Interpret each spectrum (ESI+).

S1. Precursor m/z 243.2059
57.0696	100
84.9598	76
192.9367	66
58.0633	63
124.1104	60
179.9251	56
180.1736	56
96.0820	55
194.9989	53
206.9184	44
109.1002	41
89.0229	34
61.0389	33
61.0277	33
Unassigned. Observed at 13.6 min.

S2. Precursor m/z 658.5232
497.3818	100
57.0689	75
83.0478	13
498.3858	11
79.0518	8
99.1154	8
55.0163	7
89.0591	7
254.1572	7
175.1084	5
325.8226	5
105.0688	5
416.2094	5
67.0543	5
Main product ions: 497.3818 C29H53O6+, 254.1572 C10H24NO6+, 99.1154 C7H15+, 83.0478 C5H7O+, 57.0689 C4H9+, 55.0163 C3H3O+. Likely CCCCC(CC)C(=O)OCC(COC(=O)C(CC)CCCC)(COC(=O)C(CC)CCCC)COC(=O)C(CC)CCCC (C37H68O8, [M+NH4]+). (p = 0.70). Observed at 13.6 min.

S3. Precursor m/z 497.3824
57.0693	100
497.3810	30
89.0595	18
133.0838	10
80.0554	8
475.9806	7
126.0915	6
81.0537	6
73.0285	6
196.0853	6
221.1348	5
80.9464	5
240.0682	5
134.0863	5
Not annotated. Observed at 13.7 min.

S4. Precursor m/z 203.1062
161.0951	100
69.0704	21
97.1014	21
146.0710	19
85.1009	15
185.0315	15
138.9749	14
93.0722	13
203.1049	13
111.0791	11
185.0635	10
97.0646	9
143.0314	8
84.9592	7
Mass differences fit C2H2O to 161.0951. Ion formula C13H15O2+; adduct and structure open. This scan alone may not settle the call. (p = 0.98). Observed at 13.9 min.

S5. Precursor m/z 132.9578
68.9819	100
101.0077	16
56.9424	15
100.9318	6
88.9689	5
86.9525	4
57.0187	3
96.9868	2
Likely inorganic or metal-containing ion. (p = 0.80). Observed at 14.0 min.

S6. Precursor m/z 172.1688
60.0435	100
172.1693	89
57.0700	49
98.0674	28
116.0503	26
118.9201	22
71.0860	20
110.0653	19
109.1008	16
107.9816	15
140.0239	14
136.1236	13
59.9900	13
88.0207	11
Fragment formulas: 60.0435 C2H6NO+, 57.0700 C4H9+. Ion C10H22NO+, likely [M+H]+ of C10H21NO; structure open. (p = 0.70). Observed at 14.0 min.

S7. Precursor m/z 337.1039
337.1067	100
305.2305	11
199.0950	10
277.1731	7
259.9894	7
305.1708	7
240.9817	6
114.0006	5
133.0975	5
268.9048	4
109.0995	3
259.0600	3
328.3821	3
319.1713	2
Tentative composition C18H18NaO5+. Another ion of the same compound would help confirm this. Observed at 14.2 min.

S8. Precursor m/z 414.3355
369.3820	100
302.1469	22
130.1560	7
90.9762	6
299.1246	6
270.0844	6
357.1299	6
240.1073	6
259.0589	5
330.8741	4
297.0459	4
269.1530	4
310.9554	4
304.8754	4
Tentative composition C27H44NO2+. This scan alone may not settle the call. Some main peaks are unassigned, so the spectrum may be mixed. Observed at 14.2 min.

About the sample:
Organism or sample type: Mus musculus
Instrument: 6545 Q-TOF LC/MS
Sample: extract: chloroform-methanol-water (1:3:1); latitude and longitude as deposited: 40.00 N, 83.02 W; treatment: LPS-induced ARDS, no EV; material: bronchoalveolar lavage fluid; health: ARDS model
Dataset: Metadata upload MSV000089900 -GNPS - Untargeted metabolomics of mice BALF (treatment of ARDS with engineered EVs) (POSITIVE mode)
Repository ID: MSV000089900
